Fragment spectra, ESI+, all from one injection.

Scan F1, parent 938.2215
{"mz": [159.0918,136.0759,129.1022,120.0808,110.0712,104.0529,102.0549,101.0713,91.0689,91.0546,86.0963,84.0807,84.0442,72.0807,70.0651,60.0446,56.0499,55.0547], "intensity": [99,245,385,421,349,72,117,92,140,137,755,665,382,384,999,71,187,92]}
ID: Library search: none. Formula: undetermined. Low-mass fragments fit 159.0918 C10H11N2+, 136.0759 C8H10NO+, 110.0712 C5H8N3+, 102.0549 C4H8NO2+, 101.0713 C4H9N2O+, 91.0546 C7H7+, 86.0963 C5H12N+, 84.0807 C5H10N+, 84.0442 C4H6NO+, 72.0807 C4H10N+, 70.0651 C4H8N+, 60.0446 C2H6NO+, 56.0499 C3H6N+, 55.0547 C4H7+. tR 320 s.

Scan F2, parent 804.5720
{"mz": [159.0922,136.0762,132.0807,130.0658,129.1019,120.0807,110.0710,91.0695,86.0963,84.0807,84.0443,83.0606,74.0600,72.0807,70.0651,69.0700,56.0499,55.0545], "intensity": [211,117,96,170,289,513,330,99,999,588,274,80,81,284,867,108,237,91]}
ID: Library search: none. Formula: undetermined. Low-mass fragments fit 132.0807 C9H10N+, 110.0710 C5H8N3+, 86.0963 C5H12N+, 84.0807 C5H10N+, 84.0443 C4H6NO+, 83.0606 C4H7N2+, 74.0600 C3H8NO+, 72.0807 C4H10N+, 70.0651 C4H8N+, 69.0700 C5H9+, 56.0499 C3H6N+, 55.0545 C4H7+. tR 320 s.

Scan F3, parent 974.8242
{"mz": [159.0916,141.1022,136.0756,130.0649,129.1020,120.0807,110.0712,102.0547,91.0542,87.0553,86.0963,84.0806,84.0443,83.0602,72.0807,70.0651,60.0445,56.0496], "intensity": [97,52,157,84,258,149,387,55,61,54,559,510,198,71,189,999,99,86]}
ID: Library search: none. Formula: undetermined. Low-mass fragments fit 159.0916 C10H11N2+, 141.1022 C7H13N2O+, 136.0756 C8H10NO+, 130.0649 C9H8N+, 110.0712 C5H8N3+, 102.0547 C4H8NO2+, 91.0542 C7H7+, 87.0553 C3H7N2O+, 86.0963 C5H12N+, 84.0806 C5H10N+, 84.0443 C4H6NO+, 83.0602 C4H7N2+, 72.0807 C4H10N+, 70.0651 C4H8N+, 60.0445 C2H6NO+, 56.0496 C3H6N+. tR 320 s.

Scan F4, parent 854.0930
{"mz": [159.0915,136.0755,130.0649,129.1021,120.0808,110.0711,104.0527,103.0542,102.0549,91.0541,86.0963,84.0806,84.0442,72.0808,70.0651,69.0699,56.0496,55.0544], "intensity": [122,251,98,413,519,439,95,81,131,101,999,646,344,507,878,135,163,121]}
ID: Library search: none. Formula: undetermined. Low-mass fragments fit 159.0915 C10H11N2+, 136.0755 C8H10NO+, 130.0649 C9H8N+, 110.0711 C5H8N3+, 103.0542 C8H7+, 102.0549 C4H8NO2+, 91.0541 C7H7+, 86.0963 C5H12N+, 84.0806 C5H10N+, 84.0442 C4H6NO+, 72.0808 C4H10N+, 70.0651 C4H8N+, 69.0699 C5H9+, 56.0496 C3H6N+, 55.0544 C4H7+. tR 320 s.

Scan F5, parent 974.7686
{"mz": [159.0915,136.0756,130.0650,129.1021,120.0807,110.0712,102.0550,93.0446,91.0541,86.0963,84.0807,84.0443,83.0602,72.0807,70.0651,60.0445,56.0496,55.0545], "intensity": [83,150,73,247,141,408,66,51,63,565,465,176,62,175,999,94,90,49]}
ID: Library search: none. Formula: undetermined. Low-mass fragments fit 159.0915 C10H11N2+, 136.0756 C8H10NO+, 130.0650 C9H8N+, 110.0712 C5H8N3+, 102.0550 C4H8NO2+, 93.0446 C5H5N2+, 91.0541 C7H7+, 86.0963 C5H12N+, 84.0807 C5H10N+, 84.0443 C4H6NO+, 83.0602 C4H7N2+, 72.0807 C4H10N+, 70.0651 C4H8N+, 60.0445 C2H6NO+, 56.0496 C3H6N+. tR 322 s.

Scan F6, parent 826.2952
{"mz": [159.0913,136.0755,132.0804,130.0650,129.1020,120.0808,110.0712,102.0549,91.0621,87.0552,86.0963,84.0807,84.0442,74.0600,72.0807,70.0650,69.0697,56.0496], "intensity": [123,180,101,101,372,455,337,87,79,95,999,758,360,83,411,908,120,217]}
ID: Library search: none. Formula: undetermined. Low-mass fragments fit 159.0913 C10H11N2+, 136.0755 C8H10NO+, 132.0804 C9H10N+, 130.0650 C9H8N+, 110.0712 C5H8N3+, 102.0549 C4H8NO2+, 87.0552 C3H7N2O+, 86.0963 C5H12N+, 84.0807 C5H10N+, 84.0442 C4H6NO+, 74.0600 C3H8NO+, 72.0807 C4H10N+, 70.0650 C4H8N+, 69.0697 C5H9+, 56.0496 C3H6N+. tR 322 s.

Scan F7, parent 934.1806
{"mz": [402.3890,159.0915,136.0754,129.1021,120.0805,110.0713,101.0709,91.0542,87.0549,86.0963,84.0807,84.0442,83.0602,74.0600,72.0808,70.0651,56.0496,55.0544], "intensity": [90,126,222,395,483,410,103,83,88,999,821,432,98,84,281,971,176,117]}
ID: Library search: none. Formula: undetermined. Low-mass fragments fit 159.0915 C10H11N2+, 136.0754 C8H10NO+, 110.0713 C5H8N3+, 101.0709 C4H9N2O+, 91.0542 C7H7+, 87.0549 C3H7N2O+, 86.0963 C5H12N+, 84.0807 C5H10N+, 84.0442 C4H6NO+, 83.0602 C4H7N2+, 74.0600 C3H8NO+, 72.0808 C4H10N+, 70.0651 C4H8N+, 56.0496 C3H6N+, 55.0544 C4H7+. tR 322 s.

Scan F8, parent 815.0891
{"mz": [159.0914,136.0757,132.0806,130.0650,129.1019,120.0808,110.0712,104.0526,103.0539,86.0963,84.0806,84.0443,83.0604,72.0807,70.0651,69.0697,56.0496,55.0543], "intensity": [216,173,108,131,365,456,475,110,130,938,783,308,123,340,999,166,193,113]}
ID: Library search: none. Formula: undetermined. Low-mass fragments fit 159.0914 C10H11N2+, 136.0757 C8H10NO+, 132.0806 C9H10N+, 130.0650 C9H8N+, 110.0712 C5H8N3+, 103.0539 C8H7+, 86.0963 C5H12N+, 84.0806 C5H10N+, 84.0443 C4H6NO+, 83.0604 C4H7N2+, 72.0807 C4H10N+, 70.0651 C4H8N+, 69.0697 C5H9+, 56.0496 C3H6N+, 55.0543 C4H7+. tR 322 s.

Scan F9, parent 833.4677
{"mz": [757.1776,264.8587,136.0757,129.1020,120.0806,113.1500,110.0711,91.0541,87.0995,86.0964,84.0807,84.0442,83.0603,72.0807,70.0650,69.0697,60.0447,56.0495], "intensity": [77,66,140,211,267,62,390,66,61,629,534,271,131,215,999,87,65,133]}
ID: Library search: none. Formula: undetermined. Low-mass fragments fit 136.0757 C8H10NO+, 110.0711 C5H8N3+, 91.0541 C7H7+, 86.0964 C5H12N+, 84.0807 C5H10N+, 84.0442 C4H6NO+, 83.0603 C4H7N2+, 72.0807 C4H10N+, 70.0650 C4H8N+, 69.0697 C5H9+, 60.0447 C2H6NO+, 56.0495 C3H6N+. tR 323 s.

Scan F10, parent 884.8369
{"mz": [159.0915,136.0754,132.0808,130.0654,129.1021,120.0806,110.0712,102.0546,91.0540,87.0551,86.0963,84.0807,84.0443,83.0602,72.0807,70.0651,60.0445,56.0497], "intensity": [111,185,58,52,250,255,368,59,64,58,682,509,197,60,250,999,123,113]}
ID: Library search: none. Formula: undetermined. Low-mass fragments fit 159.0915 C10H11N2+, 136.0754 C8H10NO+, 132.0808 C9H10N+, 130.0654 C9H8N+, 110.0712 C5H8N3+, 102.0546 C4H8NO2+, 91.0540 C7H7+, 87.0551 C3H7N2O+, 86.0963 C5H12N+, 84.0807 C5H10N+, 84.0443 C4H6NO+, 83.0602 C4H7N2+, 72.0807 C4H10N+, 70.0651 C4H8N+, 60.0445 C2H6NO+, 56.0497 C3H6N+. tR 324 s.

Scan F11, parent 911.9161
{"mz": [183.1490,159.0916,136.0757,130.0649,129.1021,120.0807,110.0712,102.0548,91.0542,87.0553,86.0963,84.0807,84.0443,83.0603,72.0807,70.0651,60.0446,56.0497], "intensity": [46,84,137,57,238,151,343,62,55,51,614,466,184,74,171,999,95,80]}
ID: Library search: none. Formula: undetermined. Low-mass fragments fit 159.0916 C10H11N2+, 136.0757 C8H10NO+, 130.0649 C9H8N+, 110.0712 C5H8N3+, 102.0548 C4H8NO2+, 91.0542 C7H7+, 87.0553 C3H7N2O+, 86.0963 C5H12N+, 84.0807 C5H10N+, 84.0443 C4H6NO+, 83.0603 C4H7N2+, 72.0807 C4H10N+, 70.0651 C4H8N+, 60.0446 C2H6NO+, 56.0497 C3H6N+. tR 325 s.

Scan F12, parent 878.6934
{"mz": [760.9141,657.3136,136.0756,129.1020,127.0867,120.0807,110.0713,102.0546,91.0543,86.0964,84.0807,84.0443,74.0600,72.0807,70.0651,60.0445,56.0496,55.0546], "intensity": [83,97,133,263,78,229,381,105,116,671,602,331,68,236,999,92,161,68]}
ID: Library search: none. Formula: undetermined. Low-mass fragments fit 136.0756 C8H10NO+, 127.0867 C6H11N2O+, 110.0713 C5H8N3+, 102.0546 C4H8NO2+, 91.0543 C7H7+, 86.0964 C5H12N+, 84.0807 C5H10N+, 84.0443 C4H6NO+, 74.0600 C3H8NO+, 72.0807 C4H10N+, 70.0651 C4H8N+, 60.0445 C2H6NO+, 56.0496 C3H6N+, 55.0546 C4H7+. tR 326 s.

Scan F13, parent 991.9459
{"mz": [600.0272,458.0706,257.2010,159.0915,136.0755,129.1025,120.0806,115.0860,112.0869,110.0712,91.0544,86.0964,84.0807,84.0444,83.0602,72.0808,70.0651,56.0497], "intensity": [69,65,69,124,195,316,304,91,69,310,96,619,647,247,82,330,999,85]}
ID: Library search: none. Formula: undetermined. Low-mass fragments fit 159.0915 C10H11N2+, 136.0755 C8H10NO+, 115.0860 C5H11N2O+, 112.0869 C5H10N3+, 110.0712 C5H8N3+, 91.0544 C7H7+, 86.0964 C5H12N+, 84.0807 C5H10N+, 84.0444 C4H6NO+, 83.0602 C4H7N2+, 72.0808 C4H10N+, 70.0651 C4H8N+, 56.0497 C3H6N+. tR 328 s.

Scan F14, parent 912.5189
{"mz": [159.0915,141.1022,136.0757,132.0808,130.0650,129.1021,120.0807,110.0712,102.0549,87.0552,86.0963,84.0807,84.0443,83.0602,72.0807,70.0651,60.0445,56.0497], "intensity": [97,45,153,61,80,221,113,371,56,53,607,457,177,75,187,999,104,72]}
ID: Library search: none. Formula: undetermined. Low-mass fragments fit 159.0915 C10H11N2+, 136.0757 C8H10NO+, 132.0808 C9H10N+, 130.0650 C9H8N+, 110.0712 C5H8N3+, 102.0549 C4H8NO2+, 87.0552 C3H7N2O+, 86.0963 C5H12N+, 84.0807 C5H10N+, 84.0443 C4H6NO+, 83.0602 C4H7N2+, 72.0807 C4H10N+, 70.0651 C4H8N+, 60.0445 C2H6NO+, 56.0497 C3H6N+. tR 328 s.

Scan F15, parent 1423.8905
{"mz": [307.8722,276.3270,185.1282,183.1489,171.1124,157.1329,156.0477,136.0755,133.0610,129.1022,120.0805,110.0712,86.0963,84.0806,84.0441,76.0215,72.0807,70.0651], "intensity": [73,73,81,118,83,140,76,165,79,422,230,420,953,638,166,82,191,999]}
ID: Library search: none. Formula: undetermined. Low-mass fragments fit 171.1124 C8H15N2O2+, 157.1329 C8H17N2O+, 136.0755 C8H10NO+, 110.0712 C5H8N3+, 86.0963 C5H12N+, 84.0806 C5H10N+, 84.0441 C4H6NO+, 72.0807 C4H10N+, 70.0651 C4H8N+. tR 329 s.

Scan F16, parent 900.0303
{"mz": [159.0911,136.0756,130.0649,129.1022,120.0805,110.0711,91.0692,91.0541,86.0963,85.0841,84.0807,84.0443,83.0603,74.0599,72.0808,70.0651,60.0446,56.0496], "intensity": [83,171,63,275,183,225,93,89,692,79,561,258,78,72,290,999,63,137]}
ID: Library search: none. Formula: undetermined. Low-mass fragments fit 159.0911 C10H11N2+, 136.0756 C8H10NO+, 130.0649 C9H8N+, 110.0711 C5H8N3+, 91.0541 C7H7+, 86.0963 C5H12N+, 84.0807 C5H10N+, 84.0443 C4H6NO+, 83.0603 C4H7N2+, 74.0599 C3H8NO+, 72.0808 C4H10N+, 70.0651 C4H8N+, 60.0446 C2H6NO+, 56.0496 C3H6N+. tR 331 s.

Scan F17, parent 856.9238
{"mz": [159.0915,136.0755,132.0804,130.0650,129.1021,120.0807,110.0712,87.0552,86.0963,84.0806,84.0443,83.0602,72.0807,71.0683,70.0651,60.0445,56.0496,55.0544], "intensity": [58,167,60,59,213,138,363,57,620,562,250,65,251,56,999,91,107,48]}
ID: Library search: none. Formula: undetermined. Low-mass fragments fit 159.0915 C10H11N2+, 136.0755 C8H10NO+, 132.0804 C9H10N+, 130.0650 C9H8N+, 110.0712 C5H8N3+, 87.0552 C3H7N2O+, 86.0963 C5H12N+, 84.0806 C5H10N+, 84.0443 C4H6NO+, 83.0602 C4H7N2+, 72.0807 C4H10N+, 70.0651 C4H8N+, 60.0445 C2H6NO+, 56.0496 C3H6N+. tR 331 s.

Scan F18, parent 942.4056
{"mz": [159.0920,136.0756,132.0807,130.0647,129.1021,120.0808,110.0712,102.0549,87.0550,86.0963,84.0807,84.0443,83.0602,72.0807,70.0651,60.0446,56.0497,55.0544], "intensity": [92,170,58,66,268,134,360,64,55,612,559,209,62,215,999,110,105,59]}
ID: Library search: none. Formula: undetermined. Low-mass fragments fit 159.0920 C10H11N2+, 136.0756 C8H10NO+, 132.0807 C9H10N+, 130.0647 C9H8N+, 110.0712 C5H8N3+, 102.0549 C4H8NO2+, 87.0550 C3H7N2O+, 86.0963 C5H12N+, 84.0807 C5H10N+, 84.0443 C4H6NO+, 83.0602 C4H7N2+, 72.0807 C4H10N+, 70.0651 C4H8N+, 60.0446 C2H6NO+, 56.0497 C3H6N+, 55.0544 C4H7+. tR 332 s.

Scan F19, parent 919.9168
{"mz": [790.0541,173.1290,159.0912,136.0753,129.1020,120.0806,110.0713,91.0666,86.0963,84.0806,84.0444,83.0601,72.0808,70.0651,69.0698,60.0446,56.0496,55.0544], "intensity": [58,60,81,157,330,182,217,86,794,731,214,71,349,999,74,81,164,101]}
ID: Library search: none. Formula: undetermined. Low-mass fragments fit 159.0912 C10H11N2+, 136.0753 C8H10NO+, 110.0713 C5H8N3+, 86.0963 C5H12N+, 84.0806 C5H10N+, 84.0444 C4H6NO+, 83.0601 C4H7N2+, 72.0808 C4H10N+, 70.0651 C4H8N+, 69.0698 C5H9+, 60.0446 C2H6NO+, 56.0496 C3H6N+, 55.0544 C4H7+. tR 333 s.

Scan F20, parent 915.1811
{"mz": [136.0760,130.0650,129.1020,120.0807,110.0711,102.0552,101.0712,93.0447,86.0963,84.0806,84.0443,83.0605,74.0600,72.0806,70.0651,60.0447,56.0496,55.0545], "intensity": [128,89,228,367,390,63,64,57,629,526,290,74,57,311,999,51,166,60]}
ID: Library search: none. Formula: undetermined. Low-mass fragments fit 136.0760 C8H10NO+, 130.0650 C9H8N+, 110.0711 C5H8N3+, 102.0552 C4H8NO2+, 101.0712 C4H9N2O+, 93.0447 C5H5N2+, 86.0963 C5H12N+, 84.0806 C5H10N+, 84.0443 C4H6NO+, 83.0605 C4H7N2+, 74.0600 C3H8NO+, 72.0806 C4H10N+, 70.0651 C4H8N+, 60.0447 C2H6NO+, 56.0496 C3H6N+, 55.0545 C4H7+. tR 333 s.

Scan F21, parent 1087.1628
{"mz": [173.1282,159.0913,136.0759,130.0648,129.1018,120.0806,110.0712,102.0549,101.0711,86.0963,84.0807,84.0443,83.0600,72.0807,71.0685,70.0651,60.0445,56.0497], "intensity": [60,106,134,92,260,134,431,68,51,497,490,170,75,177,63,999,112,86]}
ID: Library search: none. Formula: undetermined. Low-mass fragments fit 173.1282 C8H17N2O2+, 159.0913 C10H11N2+, 136.0759 C8H10NO+, 130.0648 C9H8N+, 110.0712 C5H8N3+, 102.0549 C4H8NO2+, 101.0711 C4H9N2O+, 86.0963 C5H12N+, 84.0807 C5H10N+, 84.0443 C4H6NO+, 83.0600 C4H7N2+, 72.0807 C4H10N+, 70.0651 C4H8N+, 60.0445 C2H6NO+, 56.0497 C3H6N+. tR 335 s.

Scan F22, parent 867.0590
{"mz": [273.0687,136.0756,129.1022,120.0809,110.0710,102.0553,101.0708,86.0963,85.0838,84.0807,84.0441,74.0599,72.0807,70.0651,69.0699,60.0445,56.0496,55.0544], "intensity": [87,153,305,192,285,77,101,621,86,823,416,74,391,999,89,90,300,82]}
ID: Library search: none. Formula: undetermined. Low-mass fragments fit 136.0756 C8H10NO+, 110.0710 C5H8N3+, 102.0553 C4H8NO2+, 101.0708 C4H9N2O+, 86.0963 C5H12N+, 84.0807 C5H10N+, 84.0441 C4H6NO+, 74.0599 C3H8NO+, 72.0807 C4H10N+, 70.0651 C4H8N+, 69.0699 C5H9+, 60.0445 C2H6NO+, 56.0496 C3H6N+, 55.0544 C4H7+. tR 335 s.

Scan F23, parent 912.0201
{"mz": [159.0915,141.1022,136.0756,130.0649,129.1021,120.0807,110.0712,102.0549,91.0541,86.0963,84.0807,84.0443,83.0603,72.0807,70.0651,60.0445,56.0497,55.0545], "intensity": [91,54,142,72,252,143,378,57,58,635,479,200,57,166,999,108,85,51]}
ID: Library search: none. Formula: undetermined. Low-mass fragments fit 159.0915 C10H11N2+, 141.1022 C7H13N2O+, 136.0756 C8H10NO+, 130.0649 C9H8N+, 110.0712 C5H8N3+, 102.0549 C4H8NO2+, 91.0541 C7H7+, 86.0963 C5H12N+, 84.0807 C5H10N+, 84.0443 C4H6NO+, 83.0603 C4H7N2+, 72.0807 C4H10N+, 70.0651 C4H8N+, 60.0445 C2H6NO+, 56.0497 C3H6N+, 55.0545 C4H7+. tR 335 s.

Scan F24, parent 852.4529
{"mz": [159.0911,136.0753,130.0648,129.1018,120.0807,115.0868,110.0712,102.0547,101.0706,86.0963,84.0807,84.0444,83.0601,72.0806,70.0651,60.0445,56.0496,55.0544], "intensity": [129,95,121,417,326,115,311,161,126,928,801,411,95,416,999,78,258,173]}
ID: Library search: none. Formula: undetermined. Low-mass fragments fit 159.0911 C10H11N2+, 136.0753 C8H10NO+, 130.0648 C9H8N+, 115.0868 C5H11N2O+, 110.0712 C5H8N3+, 102.0547 C4H8NO2+, 101.0706 C4H9N2O+, 86.0963 C5H12N+, 84.0807 C5H10N+, 84.0444 C4H6NO+, 83.0601 C4H7N2+, 72.0806 C4H10N+, 70.0651 C4H8N+, 60.0445 C2H6NO+, 56.0496 C3H6N+, 55.0544 C4H7+. tR 336 s.

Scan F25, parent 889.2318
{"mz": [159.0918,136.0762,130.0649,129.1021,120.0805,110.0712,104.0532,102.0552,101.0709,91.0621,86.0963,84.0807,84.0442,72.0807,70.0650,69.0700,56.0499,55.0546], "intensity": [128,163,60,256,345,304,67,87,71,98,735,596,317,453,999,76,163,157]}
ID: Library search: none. Formula: undetermined. Low-mass fragments fit 159.0918 C10H11N2+, 130.0649 C9H8N+, 110.0712 C5H8N3+, 102.0552 C4H8NO2+, 101.0709 C4H9N2O+, 86.0963 C5H12N+, 84.0807 C5H10N+, 84.0442 C4H6NO+, 72.0807 C4H10N+, 70.0650 C4H8N+, 69.0700 C5H9+, 56.0499 C3H6N+, 55.0546 C4H7+. tR 337 s.

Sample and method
Source: Mus musculus
Mass spectrometer: Q Exactive
Preparation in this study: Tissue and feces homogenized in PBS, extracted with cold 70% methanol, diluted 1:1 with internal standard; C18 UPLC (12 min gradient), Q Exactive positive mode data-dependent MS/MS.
Extract: 70% methanol
Genotype: Baat knockout
Material: feces
Study: BAAT knockout mouse metabolome
Tags: Mouse, bile acid, BAAT
